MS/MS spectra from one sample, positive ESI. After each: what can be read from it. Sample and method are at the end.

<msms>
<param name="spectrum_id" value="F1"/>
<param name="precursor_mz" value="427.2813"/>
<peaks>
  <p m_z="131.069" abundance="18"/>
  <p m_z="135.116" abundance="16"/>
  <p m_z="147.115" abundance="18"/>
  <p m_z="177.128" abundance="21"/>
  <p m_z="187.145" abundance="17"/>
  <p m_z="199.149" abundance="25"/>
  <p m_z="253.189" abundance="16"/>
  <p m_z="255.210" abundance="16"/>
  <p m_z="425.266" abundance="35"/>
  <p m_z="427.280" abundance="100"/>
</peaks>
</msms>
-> Composition C25H40NaO4+; not identified further. Another ion of the same compound would help confirm this. tR 389 s.

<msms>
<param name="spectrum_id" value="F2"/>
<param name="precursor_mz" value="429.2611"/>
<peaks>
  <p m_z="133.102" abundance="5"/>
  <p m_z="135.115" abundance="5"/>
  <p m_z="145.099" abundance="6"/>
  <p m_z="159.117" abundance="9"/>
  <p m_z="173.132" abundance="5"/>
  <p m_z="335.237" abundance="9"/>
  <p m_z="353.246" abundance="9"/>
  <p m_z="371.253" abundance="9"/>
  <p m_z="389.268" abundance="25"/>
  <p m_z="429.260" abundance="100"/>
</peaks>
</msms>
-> [M+Na]+ of C24H38O5; a weak lead is CC(CCC(=O)O)C1CCC2C3C(=O)C(O)C4CC(O)CCC4(C)C3CCC12C or something close to it. Class: Steroids and steroid derivatives. tR 313 s.
Assigned peaks: 429.260 precursor | 371.253 C22H36NaO3+ | 173.132 C13H17+ | 159.117 C12H15+ | 133.102 C10H13+

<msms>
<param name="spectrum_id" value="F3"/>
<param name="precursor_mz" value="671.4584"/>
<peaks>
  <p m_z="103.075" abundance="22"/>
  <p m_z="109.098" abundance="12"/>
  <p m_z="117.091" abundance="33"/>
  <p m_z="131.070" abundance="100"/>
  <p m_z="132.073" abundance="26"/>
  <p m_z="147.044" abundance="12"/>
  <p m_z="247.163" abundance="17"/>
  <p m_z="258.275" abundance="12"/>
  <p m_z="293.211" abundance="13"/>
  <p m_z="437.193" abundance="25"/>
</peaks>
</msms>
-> Ion formula probably C33H67O13+. A better scan would help confirm this. tR 357 s.
Assigned peaks: 293.211 C18H29O3+ | 147.044 C9H7O2+ | 131.070 C6H11O3+ | 117.091 C6H13O2+ | 103.075 C5H11O2+
Chance of each structure for C33H66O13 [M+H]+: CC(O)COC(C)COC(C)COC(C)COC(C)COC(C)COC(C)COC(C)COC(C)COC(C)COCCC(=O)O (29%) | something else (71%)

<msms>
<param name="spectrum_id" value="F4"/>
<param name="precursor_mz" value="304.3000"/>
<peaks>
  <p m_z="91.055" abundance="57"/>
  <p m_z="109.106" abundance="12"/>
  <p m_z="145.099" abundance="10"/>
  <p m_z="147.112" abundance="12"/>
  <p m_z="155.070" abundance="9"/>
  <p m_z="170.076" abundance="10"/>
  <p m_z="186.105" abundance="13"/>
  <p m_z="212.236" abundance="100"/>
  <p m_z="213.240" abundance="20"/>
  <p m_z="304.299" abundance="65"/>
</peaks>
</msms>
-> [M]+ of C21H38N; a weak lead is Benzododecinium, CCCCCCCCCCCC[N+](C)(C)Cc1ccccc1 or something close to it. Class: Benzene and substituted derivatives. tR 381 s.
Assigned peaks: 304.299 precursor | 212.236 C14H30N+ | 91.055 C7H7+
Chance of each structure for C21H38N [M]+: Benzododecinium, CCCCCCCCCCCC[N+](C)(C)Cc1ccccc1 (58%) | benzyl-decyl-diethylazanium, CCCCCCCCCC[N+](CC)(CC)Cc1ccccc1 (4%) | something else (38%)

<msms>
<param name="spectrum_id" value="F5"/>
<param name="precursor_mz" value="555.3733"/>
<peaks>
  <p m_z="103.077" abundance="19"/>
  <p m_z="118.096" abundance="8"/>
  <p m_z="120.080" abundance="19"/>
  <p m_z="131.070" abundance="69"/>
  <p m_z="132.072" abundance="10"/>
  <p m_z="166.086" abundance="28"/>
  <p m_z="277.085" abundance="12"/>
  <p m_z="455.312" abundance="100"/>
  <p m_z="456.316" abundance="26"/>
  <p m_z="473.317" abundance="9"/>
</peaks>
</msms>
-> Ion formula probably C40H47N2+. Another ion of the same compound would help confirm this. Some main peaks are unassigned, so the spectrum may be mixed. tR 321 s.

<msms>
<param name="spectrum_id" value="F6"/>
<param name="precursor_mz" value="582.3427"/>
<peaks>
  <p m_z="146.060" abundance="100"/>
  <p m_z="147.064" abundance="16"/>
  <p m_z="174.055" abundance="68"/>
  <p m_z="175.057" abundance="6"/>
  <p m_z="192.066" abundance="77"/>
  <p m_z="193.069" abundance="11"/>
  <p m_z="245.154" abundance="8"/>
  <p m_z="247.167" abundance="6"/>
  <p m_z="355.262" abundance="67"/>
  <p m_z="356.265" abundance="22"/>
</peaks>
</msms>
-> C34H48NO7+; most likely C34H47NO7 as [M+H]+. No structure assigned. Class: Steroids and steroid derivatives. A better scan would help confirm this. tR 369 s.
Assigned peaks: 355.262 C24H35O2+ | 247.167 C16H23O2+ | 245.154 C16H21O2+ | 192.066 C10H10NO3+ | 174.055 C10H8NO2+ | 146.060 C9H8NO+
Chance of each structure for C34H47NO7 [M+H]+: CC(CCC(=O)O)C1CCC2C3C(O)CC4CC(OC(=O)CC5C(=O)Nc6ccccc65)CCC4(C)C3CC(O)C12C (in silico) (15%) | something else (85%)

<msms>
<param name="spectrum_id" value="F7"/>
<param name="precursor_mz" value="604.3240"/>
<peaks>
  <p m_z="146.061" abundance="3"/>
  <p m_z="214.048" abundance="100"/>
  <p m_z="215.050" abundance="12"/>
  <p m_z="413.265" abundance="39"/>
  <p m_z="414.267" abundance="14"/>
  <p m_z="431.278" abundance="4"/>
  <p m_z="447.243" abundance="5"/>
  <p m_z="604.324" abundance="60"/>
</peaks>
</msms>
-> Ion formula probably C34H47NNaO7+. tR 371 s.
Assigned peaks: 604.324 precursor | 214.048 C10H9NNaO3+
Chance of each structure for C34H47NO7 [M+Na]+: CC(CCC(=O)O)C1CCC2C3C(O)CC4CC(OC(=O)CC5C(=O)Nc6ccccc65)CCC4(C)C3CC(O)C12C (in silico) (23%) | something else (77%)

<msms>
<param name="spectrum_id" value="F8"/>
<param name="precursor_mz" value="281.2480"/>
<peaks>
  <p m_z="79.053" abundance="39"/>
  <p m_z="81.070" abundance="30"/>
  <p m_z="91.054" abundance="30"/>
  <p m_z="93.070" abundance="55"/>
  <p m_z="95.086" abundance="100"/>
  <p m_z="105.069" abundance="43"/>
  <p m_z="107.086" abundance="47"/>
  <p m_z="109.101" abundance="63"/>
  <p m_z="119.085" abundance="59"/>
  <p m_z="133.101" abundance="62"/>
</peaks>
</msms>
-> Composition C18H33O2+; not identified further. A better scan would help confirm this. tR 403 s.
Assigned peaks: 133.101 C10H13+ | 119.085 C9H11+ | 109.101 C8H13+ | 107.086 C8H11+ | 105.069 C8H9+ | 95.086 C7H11+ | 93.070 C7H9+ | 91.054 C7H7+ | 81.070 C6H9+ | 79.053 C6H7+

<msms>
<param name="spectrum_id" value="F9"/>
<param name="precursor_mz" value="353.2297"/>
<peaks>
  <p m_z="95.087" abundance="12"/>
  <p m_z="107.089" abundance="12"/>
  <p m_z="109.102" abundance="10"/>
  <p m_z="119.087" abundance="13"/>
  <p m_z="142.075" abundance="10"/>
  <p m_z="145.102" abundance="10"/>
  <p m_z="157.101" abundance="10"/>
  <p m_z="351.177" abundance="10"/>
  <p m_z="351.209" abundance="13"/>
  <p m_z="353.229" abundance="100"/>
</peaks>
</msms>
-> Ion formula probably C20H33O5+. A better scan would help confirm this. tR 284 s.

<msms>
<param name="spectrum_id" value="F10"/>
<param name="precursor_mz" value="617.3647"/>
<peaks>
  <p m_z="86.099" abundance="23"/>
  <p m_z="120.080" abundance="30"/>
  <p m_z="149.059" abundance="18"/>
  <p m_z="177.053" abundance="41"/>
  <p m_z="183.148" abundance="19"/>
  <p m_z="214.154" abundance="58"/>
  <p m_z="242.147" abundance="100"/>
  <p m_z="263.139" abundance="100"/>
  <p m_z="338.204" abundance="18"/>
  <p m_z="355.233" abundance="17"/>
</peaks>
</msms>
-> C31H49N6O7+; most likely C31H48N6O7 as [M+H]+. No structure assigned. Class: Polypeptides. A better scan would help confirm this. tR 247 s.
Assigned peaks: 338.204 C12H28N5O6+ | 263.139 C14H19N2O3+ | 242.147 C6H20N5O5+ | 183.148 C10H19N2O+ | 177.053 C6H5N6O+ | 149.059 C9H9O2+ | 120.080 C8H10N+

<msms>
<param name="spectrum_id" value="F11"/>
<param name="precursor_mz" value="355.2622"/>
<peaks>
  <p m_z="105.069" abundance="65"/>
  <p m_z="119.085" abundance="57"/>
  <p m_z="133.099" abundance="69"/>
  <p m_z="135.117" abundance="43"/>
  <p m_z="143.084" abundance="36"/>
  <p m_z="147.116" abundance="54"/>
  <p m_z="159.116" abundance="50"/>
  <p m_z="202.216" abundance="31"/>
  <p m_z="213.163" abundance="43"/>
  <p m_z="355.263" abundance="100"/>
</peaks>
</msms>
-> Ion formula probably C24H35O2+. Class: Steroids and steroid derivatives. tR 278 s.
Assigned peaks: 355.263 precursor | 213.163 C16H21+ | 159.116 C12H15+ | 147.116 C11H15+ | 143.084 C11H11+ | 135.117 C10H15+ | 119.085 C9H11+ | 105.069 C8H9+

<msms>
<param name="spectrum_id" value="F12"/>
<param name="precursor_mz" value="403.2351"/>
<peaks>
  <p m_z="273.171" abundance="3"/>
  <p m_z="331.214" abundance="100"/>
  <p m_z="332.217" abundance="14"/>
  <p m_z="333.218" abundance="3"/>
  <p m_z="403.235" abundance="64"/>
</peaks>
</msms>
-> Ion formula probably C26H31N2O2+. A better scan would help confirm this. tR 253 s.

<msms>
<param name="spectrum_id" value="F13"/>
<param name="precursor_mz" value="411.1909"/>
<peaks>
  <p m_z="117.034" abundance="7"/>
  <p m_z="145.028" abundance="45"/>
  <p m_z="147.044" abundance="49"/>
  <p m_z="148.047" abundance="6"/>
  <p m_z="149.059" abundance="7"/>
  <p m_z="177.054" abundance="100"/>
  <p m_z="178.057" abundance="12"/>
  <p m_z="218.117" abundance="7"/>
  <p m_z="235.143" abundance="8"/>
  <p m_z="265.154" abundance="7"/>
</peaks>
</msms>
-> Likely COc1cc(C=CC(=O)NCCCCNC(=O)C=Cc2ccc(O)cc2)ccc1O (C23H26N2O5, [M+H]+). tR 243 s.
Assigned peaks: 265.154 C14H21N2O3+ | 235.143 C13H19N2O2+ (piece *NCCCCNC(=O)C=Cc1ccc(O)cc1) | 218.117 C13H16NO2+ (piece *CCCCNC(=O)C=Cc1ccc(O)cc1) | 177.054 C10H9O3+ feruloyl acylium | 149.059 C9H9O2+ | 147.044 C9H7O2+ coumaroyl acylium | 145.028 C9H5O2+ | 117.034 C8H5O+
Chance of each structure for C23H26N2O5 [M+H]+: COc1cc(C=CC(=O)NCCCCNC(=O)C=Cc2ccc(O)cc2)ccc1O (72%) | Coumaroyl feruloylputrescine, COc1cc(C=CC(=O)N(CCCCN)C(=O)C=Cc2ccc(O)cc2)ccc1O (4%) | something else (24%)

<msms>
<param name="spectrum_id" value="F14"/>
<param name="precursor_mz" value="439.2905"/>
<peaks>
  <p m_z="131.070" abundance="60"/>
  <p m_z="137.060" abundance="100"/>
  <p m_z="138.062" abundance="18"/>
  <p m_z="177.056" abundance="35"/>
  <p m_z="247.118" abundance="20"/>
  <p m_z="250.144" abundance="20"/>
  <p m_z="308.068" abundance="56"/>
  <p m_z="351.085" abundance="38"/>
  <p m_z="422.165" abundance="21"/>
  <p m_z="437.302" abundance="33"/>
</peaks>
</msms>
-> Unknown. tR 280 s.

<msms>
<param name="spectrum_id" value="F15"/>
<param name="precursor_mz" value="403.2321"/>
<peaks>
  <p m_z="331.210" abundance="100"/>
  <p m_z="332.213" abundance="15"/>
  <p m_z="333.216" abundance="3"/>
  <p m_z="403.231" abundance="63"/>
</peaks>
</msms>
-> C18H36NaO8+; most likely C18H36O8 as [M+Na]+. No structure assigned. tR 254 s.
Chance of each structure for C18H36O8 [M+Na]+: CC(O)COC(C)COC(C)COC(C)COC(C)COCCC(=O)O (30%) | CCC(C)COCCOCCOCCOCCOCCOCCC(=O)O (12%) | CC(O)COC(C)COC(C)COC(C)COC(C)COC(C)C(=O)O (in silico) (3%) | something else (55%)

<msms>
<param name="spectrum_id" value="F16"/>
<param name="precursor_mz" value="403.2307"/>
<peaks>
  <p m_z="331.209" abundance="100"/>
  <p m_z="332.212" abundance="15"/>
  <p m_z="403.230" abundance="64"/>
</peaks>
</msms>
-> C18H36NaO8+; most likely C18H36O8 as [M+Na]+. No structure assigned. tR 255 s.
Chance of each structure for C18H36O8 [M+Na]+: CC(O)COC(C)COC(C)COC(C)COC(C)COCCC(=O)O (30%) | CCC(C)COCCOCCOCCOCCOCCOCCC(=O)O (12%) | CC(O)COC(C)COC(C)COC(C)COC(C)COC(C)C(=O)O (in silico) (3%) | something else (55%)

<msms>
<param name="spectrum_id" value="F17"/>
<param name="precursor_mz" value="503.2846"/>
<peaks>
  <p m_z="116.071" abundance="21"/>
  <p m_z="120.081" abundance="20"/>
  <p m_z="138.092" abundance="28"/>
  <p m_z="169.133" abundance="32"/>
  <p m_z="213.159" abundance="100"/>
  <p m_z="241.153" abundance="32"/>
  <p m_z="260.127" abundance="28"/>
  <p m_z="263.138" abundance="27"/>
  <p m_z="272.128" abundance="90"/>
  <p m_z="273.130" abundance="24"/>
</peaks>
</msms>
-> C26H39N4O6+; most likely C26H38N4O6 as [M+H]+. No structure assigned. A better scan would help confirm this. tR 243 s.
Assigned peaks: 272.128 C16H18NO3+ | 263.138 C14H19N2O3+ | 241.153 C12H21N2O3+ | 213.159 C11H21N2O2+ | 169.133 C9H17N2O+ | 138.092 C8H12NO+ | 120.081 C8H10N+ | 116.071 C5H10NO2+

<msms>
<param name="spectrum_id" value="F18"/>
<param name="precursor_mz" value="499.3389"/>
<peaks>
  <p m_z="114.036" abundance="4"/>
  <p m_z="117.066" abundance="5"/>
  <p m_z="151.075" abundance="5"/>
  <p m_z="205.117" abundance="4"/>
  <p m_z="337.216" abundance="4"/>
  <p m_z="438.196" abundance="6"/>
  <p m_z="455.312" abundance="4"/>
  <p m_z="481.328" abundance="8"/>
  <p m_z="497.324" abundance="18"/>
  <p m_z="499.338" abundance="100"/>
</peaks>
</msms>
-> Ion formula probably C29H48NaO5+. A better scan would help confirm this. tR 358 s.

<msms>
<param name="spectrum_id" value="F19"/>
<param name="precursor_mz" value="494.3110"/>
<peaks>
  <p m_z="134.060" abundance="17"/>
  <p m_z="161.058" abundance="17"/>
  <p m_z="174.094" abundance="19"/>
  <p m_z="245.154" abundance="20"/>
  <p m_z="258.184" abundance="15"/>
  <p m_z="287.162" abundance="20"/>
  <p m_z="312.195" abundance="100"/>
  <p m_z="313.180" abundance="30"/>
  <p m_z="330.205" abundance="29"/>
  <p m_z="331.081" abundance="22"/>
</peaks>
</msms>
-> Ion formula probably C27H44NO7+. A better scan would help confirm this. tR 276 s.
Assigned peaks: 330.205 C20H28NO3+ | 287.162 C18H23O3+ | 258.184 C17H24NO+ | 245.154 C16H21O2+ | 134.060 C8H8NO+

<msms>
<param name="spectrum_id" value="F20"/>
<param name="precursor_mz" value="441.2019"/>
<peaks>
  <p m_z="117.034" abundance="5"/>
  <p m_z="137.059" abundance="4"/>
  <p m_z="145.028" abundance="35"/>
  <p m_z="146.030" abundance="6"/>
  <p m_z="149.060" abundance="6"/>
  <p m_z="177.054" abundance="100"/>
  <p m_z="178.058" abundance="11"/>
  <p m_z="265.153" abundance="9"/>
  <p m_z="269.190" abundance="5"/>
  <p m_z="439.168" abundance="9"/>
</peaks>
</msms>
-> Likely Diferuloyl putrescine, COc1cc(C=CC(=O)NCCCCNC(=O)C=Cc2ccc(O)c(OC)c2)ccc1O (C24H28N2O6, [M+H]+). Class: Cinnamic acids and derivatives. tR 241 s.
Assigned peaks: 269.190 C19H25O+ | 265.153 C14H21N2O3+ (piece *NCCCCNC(=O)C=Cc1ccc(O)c(OC)c1) | 177.054 C10H9O3+ feruloyl acylium | 149.060 C9H9O2+ (piece *C=Cc1ccc(O)c(OC)c1) | 145.028 C9H5O2+ | 137.059 C8H9O2+ | 117.034 C8H5O+
Chance of each structure for C24H28N2O6 [M+H]+: Diferuloyl putrescine, COc1cc(C=CC(=O)NCCCCNC(=O)C=Cc2ccc(O)c(OC)c2)ccc1O (79%) | something else (21%)

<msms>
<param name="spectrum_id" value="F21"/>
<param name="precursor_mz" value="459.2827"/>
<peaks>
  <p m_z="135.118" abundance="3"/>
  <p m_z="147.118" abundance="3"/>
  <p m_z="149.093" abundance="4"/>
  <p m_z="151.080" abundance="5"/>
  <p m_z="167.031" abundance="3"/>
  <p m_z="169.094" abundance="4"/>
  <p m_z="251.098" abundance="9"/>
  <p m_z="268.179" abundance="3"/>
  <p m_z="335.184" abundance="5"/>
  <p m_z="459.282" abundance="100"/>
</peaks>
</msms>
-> Ion formula probably C24H40N2NaO5+. Another ion of the same compound would help confirm this. tR 322 s.
Assigned peaks: 459.282 precursor | 169.094 C6H14N2NaO2+ | 167.031 C6H8NaO4+ | 147.118 C11H15+ | 135.118 C10H15+

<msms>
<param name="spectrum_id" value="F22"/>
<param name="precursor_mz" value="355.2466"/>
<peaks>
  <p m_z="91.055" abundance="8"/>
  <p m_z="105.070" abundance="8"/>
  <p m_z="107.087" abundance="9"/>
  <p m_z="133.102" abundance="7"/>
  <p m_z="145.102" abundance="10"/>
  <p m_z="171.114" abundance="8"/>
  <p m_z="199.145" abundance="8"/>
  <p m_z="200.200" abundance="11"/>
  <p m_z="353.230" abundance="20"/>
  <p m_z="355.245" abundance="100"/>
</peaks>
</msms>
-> Composition C18H36NaO5+; not identified further. Another ion of the same compound would help confirm this. tR 283 s.

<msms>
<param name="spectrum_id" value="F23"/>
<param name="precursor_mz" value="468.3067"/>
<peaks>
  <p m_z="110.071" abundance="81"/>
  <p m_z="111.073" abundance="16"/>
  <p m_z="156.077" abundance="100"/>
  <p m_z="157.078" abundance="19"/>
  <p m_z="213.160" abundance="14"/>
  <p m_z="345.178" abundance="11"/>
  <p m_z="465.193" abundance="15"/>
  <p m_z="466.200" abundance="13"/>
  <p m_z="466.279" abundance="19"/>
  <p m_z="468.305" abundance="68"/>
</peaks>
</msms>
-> Ion formula probably C24H42N3O6+. Class: Carboxylic acids and derivatives. tR 240 s.
Assigned peaks: 468.305 precursor | 213.160 C11H21N2O2+ | 156.077 C6H10N3O2+ | 110.071 C5H8N3+

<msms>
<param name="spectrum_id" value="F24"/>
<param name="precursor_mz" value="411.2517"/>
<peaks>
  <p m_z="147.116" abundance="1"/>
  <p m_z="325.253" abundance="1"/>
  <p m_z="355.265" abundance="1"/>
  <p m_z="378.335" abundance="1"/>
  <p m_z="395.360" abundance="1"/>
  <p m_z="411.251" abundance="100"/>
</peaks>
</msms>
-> Composition C24H36NaO4+; not identified further. A better scan would help confirm this. tR 348 s.
Assigned peaks: 411.251 precursor | 325.253 C23H33O+ | 147.116 C11H15+
Chance of each structure for C24H36O4 [M+Na]+: Bolandiol dipropionate, CCC(=O)OC1C=C2CCC3C(CCC4(C)C(OC(=O)CC)CCC34)C2CC1 (7%) | CC(=O)OC1CCC2C3CC=C4CC(C)(OC(C)=O)CCC4(C)C3CCC12C (4%) | 7alpha-hydroxy-3-oxochol-4-en-24-oate, CC(CCC(=O)O)C1CCC2C3C(O)CC4=CC(=O)CCC4(C)C3CCC12C (4%) | something else (85%)

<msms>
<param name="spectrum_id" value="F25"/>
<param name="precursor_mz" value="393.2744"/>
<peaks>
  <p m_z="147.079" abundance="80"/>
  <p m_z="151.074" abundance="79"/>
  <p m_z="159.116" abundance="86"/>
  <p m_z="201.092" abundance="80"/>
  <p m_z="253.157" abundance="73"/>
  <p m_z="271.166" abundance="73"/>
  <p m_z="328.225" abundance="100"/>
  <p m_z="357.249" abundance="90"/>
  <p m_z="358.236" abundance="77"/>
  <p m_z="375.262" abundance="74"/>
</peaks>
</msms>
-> Ion formula probably C22H37N2O4+. A better scan would help confirm this. tR 271 s.
Assigned peaks: 375.262 C22H35N2O3+ | 358.236 C22H32NO3+ | 328.225 C21H30NO2+ | 271.166 C13H23N2O4+ | 201.092 C13H13O2+ | 159.116 C12H15+

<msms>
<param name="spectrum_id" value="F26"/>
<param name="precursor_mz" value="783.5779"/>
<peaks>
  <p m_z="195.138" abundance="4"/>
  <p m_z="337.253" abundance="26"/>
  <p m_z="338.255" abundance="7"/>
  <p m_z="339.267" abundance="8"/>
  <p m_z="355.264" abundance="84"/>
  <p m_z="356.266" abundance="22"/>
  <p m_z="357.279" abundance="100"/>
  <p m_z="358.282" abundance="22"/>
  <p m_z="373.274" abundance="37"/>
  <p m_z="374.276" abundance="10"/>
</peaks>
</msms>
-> [M+H]+ of C48H78O8; a weak lead is CC(CCC(=O)O)C1CCC2C3C(O)CC4CC(OC(=O)CCC(C)C5CCC6C7C(O)CC8CC(O)CCC8(C)C7CC(O)C56C)CCC4(C)C3CCC12C or something close to it. tR 365 s.
Assigned peaks: 373.274 C24H37O3+ | 357.279 C24H37O2+ | 355.264 C24H35O2+ | 339.267 C24H35O+ | 337.253 C24H33O+
Chance of each structure for C48H78O8 [M+H]+: CC(CCC(=O)O)C1CCC2C3C(O)CC4CC(OC(=O)CCC(C)C5CCC6C7C(O)CC8CC(O)CCC8(C)C7CC(O)C56C)CCC4(C)C3CCC12C (38%) | CC(CCC(=O)OC1CCC2(C)C(C1)CC(O)C1C2CC(O)C2(C)C(C(C)CCC(=O)O)CCC12)C1CCC2C3CCC4CC(O)CCC4(C)C3CC(O)C12C (10%) | CC(CCC(=O)OC1CCC2(C)C(C1)CC(O)C1C2CC(O)C2(C)C(C(C)CCC(=O)O)CCC12)C1CCC2C3C(O)CC4CC(O)CCC4(C)C3CCC12C (7%) | something else (45%)

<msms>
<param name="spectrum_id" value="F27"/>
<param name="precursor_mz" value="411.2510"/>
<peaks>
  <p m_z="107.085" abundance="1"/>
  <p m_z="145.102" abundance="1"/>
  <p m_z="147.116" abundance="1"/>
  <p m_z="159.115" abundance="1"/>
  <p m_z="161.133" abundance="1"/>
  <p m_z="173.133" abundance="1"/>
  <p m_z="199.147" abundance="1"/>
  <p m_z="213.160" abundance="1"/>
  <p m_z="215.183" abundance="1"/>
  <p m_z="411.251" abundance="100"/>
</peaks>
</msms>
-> Ion formula probably C24H36NaO4+. tR 346 s.
Assigned peaks: 411.251 precursor | 173.133 C13H17+ | 161.133 C12H17+ | 147.116 C11H15+ | 145.102 C11H13+ | 107.085 C8H11+

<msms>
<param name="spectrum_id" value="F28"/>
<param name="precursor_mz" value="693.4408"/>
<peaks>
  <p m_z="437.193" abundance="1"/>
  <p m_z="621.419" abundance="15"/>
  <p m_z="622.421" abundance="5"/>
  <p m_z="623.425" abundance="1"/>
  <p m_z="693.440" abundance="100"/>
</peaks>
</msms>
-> Ion formula probably C33H66NaO13+. Another ion of the same compound would help confirm this. tR 357 s.

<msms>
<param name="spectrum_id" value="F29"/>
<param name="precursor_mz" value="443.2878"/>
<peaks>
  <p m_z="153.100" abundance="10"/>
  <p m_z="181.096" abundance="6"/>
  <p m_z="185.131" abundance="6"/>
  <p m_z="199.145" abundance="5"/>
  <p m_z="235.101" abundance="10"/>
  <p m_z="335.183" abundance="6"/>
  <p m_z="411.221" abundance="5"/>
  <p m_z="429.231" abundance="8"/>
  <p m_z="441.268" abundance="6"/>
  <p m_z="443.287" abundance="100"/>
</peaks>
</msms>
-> Ion formula probably C24H40N2NaO4+. A better scan would help confirm this. tR 342 s.
Assigned peaks: 443.287 precursor | 153.100 C6H14N2NaO+

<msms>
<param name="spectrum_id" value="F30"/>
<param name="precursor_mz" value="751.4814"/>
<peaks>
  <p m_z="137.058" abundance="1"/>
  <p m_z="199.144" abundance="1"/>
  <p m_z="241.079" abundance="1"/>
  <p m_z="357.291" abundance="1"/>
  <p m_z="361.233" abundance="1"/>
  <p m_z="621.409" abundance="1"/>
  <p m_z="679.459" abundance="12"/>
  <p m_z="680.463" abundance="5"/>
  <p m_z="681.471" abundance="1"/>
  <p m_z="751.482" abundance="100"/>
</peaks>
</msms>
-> Ion formula probably C36H72NaO14+. Another ion of the same compound would help confirm this. tR 372 s.
Assigned peaks: 751.482 precursor | 137.058 C6H10NaO2+

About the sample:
Organism or sample type: Mus musculus
MS platform: maXis
Study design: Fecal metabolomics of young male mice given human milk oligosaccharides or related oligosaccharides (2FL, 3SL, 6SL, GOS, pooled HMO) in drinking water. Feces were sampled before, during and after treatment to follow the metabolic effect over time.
Treatment stage: Treatment
Material: feces
Method: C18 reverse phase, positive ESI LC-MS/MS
Treatment: GOS in drinking water
Time: day of treatment: d3
MassIVE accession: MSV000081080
